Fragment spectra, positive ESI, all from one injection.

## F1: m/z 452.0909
{311.0778, 46}; {312.0854, 45} [C21H14NS+]; {313.0957, 59}; {327.1036, 36}; {328.1074, 1000} [C20H14N3O2+]; {329.1112, 278}; {330.1200, 44}; {343.0954, 32}; {356.0481, 204}; {357.0508, 58}; {370.1181, 604} [C22H16N3O3+ (loss of H2O3S)]; {371.1213, 187}; {374.0589, 117} [C20H12N3O3S+ (loss of C2H6O3)]; {385.1053, 57}; {388.1277, 35}; {392.0691, 36}; {402.1077, 84} [C22H16N3O5+ (loss of H2OS)]; {410.0799, 683} [C20H16N3O5S+ (loss of C2H2O)]; {411.0830, 212}; {412.0783, 45}; {434.0806, 49} [C22H16N3O5S+ (loss of H2O)]; {452.0910, 54} [C22H18N3O6S+ precursor]
Call: [M+H]+ of C22H17N3O6S; a weak lead is CC(=O)Nc1ccc(Nc2cc(S(=O)(=O)O)c(N)c3c2C(=O)c2ccccc2C3=O)cc1 or something close to it. Likely class: Anthracenes. Retention time: 247 s.
Candidates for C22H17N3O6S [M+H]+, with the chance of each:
  CC(=O)Nc1ccc(Nc2cc(S(=O)(=O)O)c(N)c3c2C(=O)c2ccccc2C3=O)cc1, p=0.18
  CC(=O)Nc1cccc(Nc2cc(S(=O)(=O)O)c(N)c3c2C(=O)c2ccccc2C3=O)c1, p=0.14
  not listed, p=0.68

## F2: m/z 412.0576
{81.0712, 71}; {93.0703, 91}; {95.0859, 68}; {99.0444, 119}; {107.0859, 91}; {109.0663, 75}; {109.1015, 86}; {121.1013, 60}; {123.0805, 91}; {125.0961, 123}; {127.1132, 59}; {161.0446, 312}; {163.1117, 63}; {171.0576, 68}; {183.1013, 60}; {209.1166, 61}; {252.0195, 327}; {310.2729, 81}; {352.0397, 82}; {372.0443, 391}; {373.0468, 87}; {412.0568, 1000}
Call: Tentative composition C17H13F3N3O4S+. This scan alone may not settle the call. Retention time: 248 s.

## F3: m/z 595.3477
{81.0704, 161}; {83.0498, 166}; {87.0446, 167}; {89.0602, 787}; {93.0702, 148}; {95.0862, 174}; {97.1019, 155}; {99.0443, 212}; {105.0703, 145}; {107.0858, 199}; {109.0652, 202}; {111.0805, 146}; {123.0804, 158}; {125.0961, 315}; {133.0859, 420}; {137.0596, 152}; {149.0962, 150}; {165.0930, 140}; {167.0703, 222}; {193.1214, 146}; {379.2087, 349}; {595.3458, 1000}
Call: Fragments with one fitting formula: 149.0962 C10H13O+, 125.0961 C8H13O+, 123.0804 C8H11O+, 111.0805 C7H11O+, 109.0652 C7H9O+, 107.0858 C8H11+, 105.0703 C8H9+, 99.0443 C5H7O2+, 97.1019 C7H13+, 95.0862 C7H11+, 93.0702 C7H9+, 89.0602 C4H9O2+, 87.0446 C4H7O2+, 83.0498 C5H7O+, 81.0704 C6H9+. Retention time: 249 s.

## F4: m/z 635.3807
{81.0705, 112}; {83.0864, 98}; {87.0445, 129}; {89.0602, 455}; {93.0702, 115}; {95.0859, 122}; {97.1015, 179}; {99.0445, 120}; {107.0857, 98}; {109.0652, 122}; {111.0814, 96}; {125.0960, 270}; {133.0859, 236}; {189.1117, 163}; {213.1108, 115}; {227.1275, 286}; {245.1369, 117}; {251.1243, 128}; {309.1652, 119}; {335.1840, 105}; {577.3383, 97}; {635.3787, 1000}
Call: Fragments with one fitting formula: 125.0960 C8H13O+, 109.0652 C7H9O+, 107.0857 C8H11+, 99.0445 C5H7O2+, 97.1015 C7H13+, 95.0859 C7H11+, 93.0702 C7H9+, 89.0602 C4H9O2+, 87.0445 C4H7O2+, 81.0705 C6H9+. Retention time: 250 s.

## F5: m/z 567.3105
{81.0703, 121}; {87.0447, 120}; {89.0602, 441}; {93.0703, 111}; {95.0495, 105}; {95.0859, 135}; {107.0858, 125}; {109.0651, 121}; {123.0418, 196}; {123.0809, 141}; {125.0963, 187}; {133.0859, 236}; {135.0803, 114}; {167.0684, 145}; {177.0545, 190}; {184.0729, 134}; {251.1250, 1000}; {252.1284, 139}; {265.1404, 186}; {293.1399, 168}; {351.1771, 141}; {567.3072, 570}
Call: Fragments with one fitting formula: 125.0963 C8H13O+, 123.0809 C8H11O+, 109.0651 C7H9O+, 107.0858 C8H11+, 95.0859 C7H11+, 95.0495 C6H7O+, 93.0703 C7H9+, 89.0602 C4H9O2+, 87.0447 C4H7O2+, 81.0703 C6H9+. Retention time: 251 s.

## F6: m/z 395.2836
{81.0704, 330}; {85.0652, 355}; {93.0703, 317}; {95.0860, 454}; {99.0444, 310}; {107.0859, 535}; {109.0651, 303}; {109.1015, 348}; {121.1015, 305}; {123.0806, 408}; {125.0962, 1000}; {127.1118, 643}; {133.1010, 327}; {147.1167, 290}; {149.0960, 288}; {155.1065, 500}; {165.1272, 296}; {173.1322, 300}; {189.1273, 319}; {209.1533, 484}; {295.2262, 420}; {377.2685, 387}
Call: Fragments with one fitting formula: 173.1322 C13H17+, 149.0960 C10H13O+, 147.1167 C11H15+, 127.1118 C8H15O+, 125.0962 C8H13O+, 123.0806 C8H11O+, 121.1015 C9H13+, 109.1015 C8H13+, 109.0651 C7H9O+, 107.0859 C8H11+, 99.0444 C5H7O2+, 95.0860 C7H11+, 93.0703 C7H9+, 85.0652 C5H9O+, 81.0704 C6H9+. Retention time: 251 s.

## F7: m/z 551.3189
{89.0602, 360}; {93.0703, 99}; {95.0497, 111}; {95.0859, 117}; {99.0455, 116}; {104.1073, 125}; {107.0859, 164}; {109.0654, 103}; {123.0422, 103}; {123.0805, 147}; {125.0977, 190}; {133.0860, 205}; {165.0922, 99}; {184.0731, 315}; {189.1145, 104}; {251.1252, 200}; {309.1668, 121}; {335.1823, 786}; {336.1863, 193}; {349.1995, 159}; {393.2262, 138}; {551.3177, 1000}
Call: Fragments with one fitting formula: 123.0805 C8H11O+, 109.0654 C7H9O+, 107.0859 C8H11+, 104.1073 C5H14NO+, 95.0859 C7H11+, 95.0497 C6H7O+, 93.0703 C7H9+, 89.0602 C4H9O2+. Retention time: 252 s.

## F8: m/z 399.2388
{81.0704, 243} [C6H9+]; {83.0861, 313} [C6H11+]; {93.0703, 222} [C7H9+]; {95.0859, 229} [C7H11+]; {97.1015, 599} [C7H13+]; {99.0444, 283} [C5H7O2+]; {107.0858, 279} [C8H11+]; {109.1014, 1000} [C8H13+]; {111.0807, 189} [C7H11O+]; {119.0857, 166} [C9H11+]; {121.1012, 146} [C9H13+]; {125.0962, 735} [C8H13O+]; {133.1010, 120}; {135.0806, 117} [C9H11O+]; {155.1063, 116} [C9H15O2+]; {173.1183, 183} [C9H17O3+]; {189.1120, 555} [C9H17O4+]; {227.1273, 345} [C12H19O4+]; {291.1948, 124} [C18H27O3+]; {365.2330, 137}; {383.2443, 169}; {399.2398, 646} [C21H35O7+ precursor]
Call: C21H35O7+; most likely C21H34O7 as [M+H]+. No structure assigned. Retention time: 253 s.

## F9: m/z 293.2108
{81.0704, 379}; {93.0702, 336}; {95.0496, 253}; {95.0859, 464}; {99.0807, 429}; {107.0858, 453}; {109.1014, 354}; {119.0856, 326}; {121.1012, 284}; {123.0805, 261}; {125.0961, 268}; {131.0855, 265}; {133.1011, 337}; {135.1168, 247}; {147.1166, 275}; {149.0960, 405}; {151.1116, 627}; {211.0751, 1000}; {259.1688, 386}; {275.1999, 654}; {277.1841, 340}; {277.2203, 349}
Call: Precursor loses H2O to 275.1999. Fragments with one fitting formula: 151.1116 C10H15O+, 149.0960 C10H13O+, 147.1166 C11H15+, 135.1168 C10H15+, 131.0855 C10H11+, 125.0961 C8H13O+, 123.0805 C8H11O+, 121.1012 C9H13+, 119.0856 C9H11+, 109.1014 C8H13+, 107.0858 C8H11+, 99.0807 C6H11O+, 95.0859 C7H11+, 95.0496 C6H7O+, 93.0702 C7H9+, 81.0704 C6H9+. Retention time: 256 s.

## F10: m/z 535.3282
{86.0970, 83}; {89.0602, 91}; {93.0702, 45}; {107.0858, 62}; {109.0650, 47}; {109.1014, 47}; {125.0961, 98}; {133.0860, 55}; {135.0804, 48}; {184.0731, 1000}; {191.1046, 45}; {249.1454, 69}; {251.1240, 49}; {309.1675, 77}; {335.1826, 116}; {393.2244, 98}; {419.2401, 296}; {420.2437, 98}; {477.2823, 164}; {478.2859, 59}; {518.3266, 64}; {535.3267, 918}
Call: Fragments with one fitting formula: 125.0961 C8H13O+, 107.0858 C8H11+, 89.0602 C4H9O2+, 86.0970 C5H12N+. Retention time: 256 s.

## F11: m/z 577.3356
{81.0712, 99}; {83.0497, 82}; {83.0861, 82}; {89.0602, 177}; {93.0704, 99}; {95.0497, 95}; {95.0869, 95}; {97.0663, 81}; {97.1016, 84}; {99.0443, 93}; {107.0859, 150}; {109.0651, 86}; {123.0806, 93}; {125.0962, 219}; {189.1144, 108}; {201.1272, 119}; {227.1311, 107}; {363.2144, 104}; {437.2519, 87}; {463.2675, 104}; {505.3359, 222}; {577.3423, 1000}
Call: Fragments with one fitting formula: 125.0962 C8H13O+, 123.0806 C8H11O+, 109.0651 C7H9O+, 107.0859 C8H11+, 99.0443 C5H7O2+, 97.1016 C7H13+, 95.0497 C6H7O+, 93.0704 C7H9+, 89.0602 C4H9O2+, 83.0861 C6H11+, 83.0497 C5H7O+. Retention time: 256 s.

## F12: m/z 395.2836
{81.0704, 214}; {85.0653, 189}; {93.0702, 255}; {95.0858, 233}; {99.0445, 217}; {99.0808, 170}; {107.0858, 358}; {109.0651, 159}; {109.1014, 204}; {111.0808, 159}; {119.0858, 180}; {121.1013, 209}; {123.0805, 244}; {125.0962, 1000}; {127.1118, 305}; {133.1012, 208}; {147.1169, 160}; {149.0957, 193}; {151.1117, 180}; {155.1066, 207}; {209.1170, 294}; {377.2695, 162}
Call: Fragments with one fitting formula: 155.1066 C9H15O2+, 151.1117 C10H15O+, 147.1169 C11H15+, 127.1118 C8H15O+, 125.0962 C8H13O+, 123.0805 C8H11O+, 121.1013 C9H13+, 119.0858 C9H11+, 111.0808 C7H11O+, 109.1014 C8H13+, 109.0651 C7H9O+, 107.0858 C8H11+, 99.0808 C6H11O+, 99.0445 C5H7O2+, 95.0858 C7H11+, 93.0702 C7H9+, 85.0653 C5H9O+, 81.0704 C6H9+. Ranked ion formulas (unconfirmed): C20H43O5S+ (score 0.12, explains 96%). Retention time: 257 s.

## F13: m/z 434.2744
{81.0704, 60} [C6H9+]; {83.0860, 90} [C6H11+]; {95.0859, 61} [C7H11+]; {97.1015, 247} [C7H13+]; {107.0857, 99} [C8H11+]; {109.1014, 524} [C8H13+]; {119.0856, 60} [C9H11+]; {125.0961, 472} [C8H13O+]; {135.0805, 55} [C9H11O+]; {155.1064, 93} [C9H15O2+]; {171.1015, 106} [C9H15O3+]; {173.1171, 257} [C9H17O3+]; {189.1119, 523} [C9H17O4+]; {190.1156, 67}; {227.1275, 1000} [C12H19O4+]; {228.1309, 168}; {229.1432, 722} [C12H21O4+]; {230.1466, 138}; {245.1379, 754} [C12H21O5+]; {246.1411, 133}; {399.2372, 786} [C21H35O7+ (loss of H2O + NH3)]; {400.2408, 275}
Call: C21H40NO8+; most likely C21H36O8 as [M+NH4]+. No structure assigned. Retention time: 259 s.

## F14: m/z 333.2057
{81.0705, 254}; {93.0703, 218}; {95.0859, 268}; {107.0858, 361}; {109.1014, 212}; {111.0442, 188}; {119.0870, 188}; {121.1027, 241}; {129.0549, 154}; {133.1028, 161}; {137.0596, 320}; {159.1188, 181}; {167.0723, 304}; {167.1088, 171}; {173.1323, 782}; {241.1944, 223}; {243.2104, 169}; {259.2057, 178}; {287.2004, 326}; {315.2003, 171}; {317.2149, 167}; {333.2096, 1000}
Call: Precursor loses CH2O2 to 287.2004, C2H2O3 to 259.2057. Ranked ion formulas (unconfirmed): C20H29O4+ (score 0.84, explains 64%). If right, neutral C20H28O4, [M+H]+. Assuming C20H29O4+: assigned ions: 287.2004 C19H27O2+, 259.2057 C18H27O+, 243.2104 C18H27+, 241.1944 C18H25+, 173.1323 C13H17+, 137.0596 C8H9O2+, 129.0549 C6H9O3+, 111.0442 C6H7O2+, 109.1014 C8H13+, 107.0858 C8H11+, 95.0859 C7H11+, 93.0703 C7H9+, 81.0705 C6H9+. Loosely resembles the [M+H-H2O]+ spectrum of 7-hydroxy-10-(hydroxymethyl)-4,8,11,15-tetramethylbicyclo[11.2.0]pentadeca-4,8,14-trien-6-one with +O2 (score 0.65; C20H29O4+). Retention time: 260 s.

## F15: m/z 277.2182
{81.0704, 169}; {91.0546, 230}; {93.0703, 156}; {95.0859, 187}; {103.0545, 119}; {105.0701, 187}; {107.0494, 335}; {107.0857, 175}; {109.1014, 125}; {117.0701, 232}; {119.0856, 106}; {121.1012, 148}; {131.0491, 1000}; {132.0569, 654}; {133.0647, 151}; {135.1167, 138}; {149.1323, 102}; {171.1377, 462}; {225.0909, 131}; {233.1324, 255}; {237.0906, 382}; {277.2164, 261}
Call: Fragments with one fitting formula: 121.1012 C9H13+, 119.0856 C9H11+, 117.0701 C9H9+, 109.1014 C8H13+, 107.0857 C8H11+, 107.0494 C7H7O+, 105.0701 C8H9+, 103.0545 C8H7+, 95.0859 C7H11+, 93.0703 C7H9+, 91.0546 C7H7+, 81.0704 C6H9+. Retention time: 260 s.

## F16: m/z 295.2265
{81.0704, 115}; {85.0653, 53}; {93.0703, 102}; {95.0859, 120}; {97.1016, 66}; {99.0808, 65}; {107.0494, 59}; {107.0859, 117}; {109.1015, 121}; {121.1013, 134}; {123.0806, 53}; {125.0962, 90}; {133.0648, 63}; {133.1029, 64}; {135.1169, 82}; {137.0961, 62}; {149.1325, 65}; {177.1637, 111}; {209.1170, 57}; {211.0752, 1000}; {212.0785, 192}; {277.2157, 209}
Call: C18H31O3+; most likely C18H30O3 as [M+H]+. No structure assigned. Much of the strong signal is not assigned to this ion. Retention time: 261 s.

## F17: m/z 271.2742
{81.0703, 10}; {95.0859, 21}; {109.1013, 17}; {183.1742, 29}; {240.2318, 1000} [C15H30NO+ (loss of CH5N)]; {241.2351, 204}; {242.2377, 15}; {254.2473, 133} [C16H32NO+ (loss of NH3)]; {255.2507, 31}; {271.2739, 376} [C16H35N2O+ precursor]
Call: [M+H]+ of C16H34N2O; a weak lead is N-[3-(methylamino)propyl]dodecanamide, CCCCCCCCCCCC(=O)NCCCNC or something close to it. Retention time: 263 s.
Candidates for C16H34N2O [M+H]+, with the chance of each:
  N-[3-(methylamino)propyl]dodecanamide, CCCCCCCCCCCC(=O)NCCCNC, p=0.66
  not listed, p=0.34

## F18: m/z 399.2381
{79.0547, 90} [C6H7+]; {81.0704, 170} [C6H9+]; {83.0860, 281} [C6H11+]; {93.0703, 107} [C7H9+]; {95.0859, 137} [C7H11+]; {97.1016, 644} [C7H13+]; {99.0445, 96} [C5H7O2+]; {107.0858, 222} [C8H11+]; {109.1014, 1000} [C8H13+]; {110.1047, 86}; {111.0807, 114} [C7H11O+]; {119.0857, 111} [C9H11+]; {125.0961, 807} [C8H13O+]; {126.1010, 76}; {135.0805, 106} [C9H11O+]; {155.1065, 124} [C9H15O2+]; {171.1016, 152} [C9H15O3+]; {173.1172, 267} [C9H17O3+]; {189.1119, 648} [C9H17O4+]; {227.1275, 613} [C12H19O4+]; {228.1309, 80}; {399.2373, 883} [C21H35O7+ precursor]
Call: C21H35O7+; most likely C21H34O7 as [M+H]+. No structure assigned. Retention time: 264 s.

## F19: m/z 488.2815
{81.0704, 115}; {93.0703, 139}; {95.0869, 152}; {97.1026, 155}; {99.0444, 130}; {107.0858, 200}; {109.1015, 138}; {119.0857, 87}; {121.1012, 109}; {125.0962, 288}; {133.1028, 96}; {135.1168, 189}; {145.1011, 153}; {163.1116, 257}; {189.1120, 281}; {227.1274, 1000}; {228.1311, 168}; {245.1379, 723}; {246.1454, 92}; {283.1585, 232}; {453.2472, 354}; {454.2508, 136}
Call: Fragments with one fitting formula: 163.1116 C11H15O+, 145.1011 C11H13+, 135.1168 C10H15+, 125.0962 C8H13O+, 121.1012 C9H13+, 119.0857 C9H11+, 109.1015 C8H13+, 107.0858 C8H11+, 99.0444 C5H7O2+, 93.0703 C7H9+, 81.0704 C6H9+. Retention time: 264 s.

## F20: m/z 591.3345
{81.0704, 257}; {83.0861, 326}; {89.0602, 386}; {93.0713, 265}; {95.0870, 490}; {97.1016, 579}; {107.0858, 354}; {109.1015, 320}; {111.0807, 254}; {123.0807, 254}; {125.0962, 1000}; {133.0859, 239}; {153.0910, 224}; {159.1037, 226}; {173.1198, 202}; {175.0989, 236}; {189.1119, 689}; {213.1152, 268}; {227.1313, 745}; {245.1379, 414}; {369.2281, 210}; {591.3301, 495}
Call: Fragments with one fitting formula: 125.0962 C8H13O+, 123.0807 C8H11O+, 111.0807 C7H11O+, 109.1015 C8H13+, 107.0858 C8H11+, 97.1016 C7H13+, 89.0602 C4H9O2+, 83.0861 C6H11+, 81.0704 C6H9+. Retention time: 265 s.

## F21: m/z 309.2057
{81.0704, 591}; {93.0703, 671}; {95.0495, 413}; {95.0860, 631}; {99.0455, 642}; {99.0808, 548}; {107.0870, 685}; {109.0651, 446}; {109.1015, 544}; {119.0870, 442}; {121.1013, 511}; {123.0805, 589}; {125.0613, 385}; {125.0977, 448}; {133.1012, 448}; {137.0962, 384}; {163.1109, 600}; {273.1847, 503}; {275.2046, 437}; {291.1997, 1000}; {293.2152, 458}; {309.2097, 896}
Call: Precursor loses 2 H2O to 273.1847. Fragments with one fitting formula: 137.0962 C9H13O+, 123.0805 C8H11O+, 121.1013 C9H13+, 109.1015 C8H13+, 109.0651 C7H9O+, 99.0808 C6H11O+, 95.0860 C7H11+, 95.0495 C6H7O+, 93.0703 C7H9+, 81.0704 C6H9+. Retention time: 265 s.

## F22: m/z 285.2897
{86.0969, 21}; {95.0859, 15}; {109.1014, 11}; {183.1742, 25}; {240.2318, 1000} [C15H30NO+ (loss of C2H7N)]; {241.2351, 194}; {285.2896, 593} [C17H37N2O+ precursor]
Call: [M+H]+ of C17H36N2O; probably N-[3-(Dimethylamino)propyl]dodecanamide, CCCCCCCCCCCC(=O)NCCCN(C)C or a near isomer. Likely class: Fatty Acyls. Retention time: 265 s.
Candidates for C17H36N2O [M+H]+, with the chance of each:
  N-[3-(Dimethylamino)propyl]dodecanamide, CCCCCCCCCCCC(=O)NCCCN(C)C, p=0.74
  not listed, p=0.26

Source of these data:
Source given for the study: environmental samples
MS platform: Q Exactive
Study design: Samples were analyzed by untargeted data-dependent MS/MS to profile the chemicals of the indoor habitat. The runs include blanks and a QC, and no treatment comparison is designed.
This injection: setting: roommates apartment; extract: 50% ethanol swab; material: surface swab
Title: MS Human Habitat Group 4
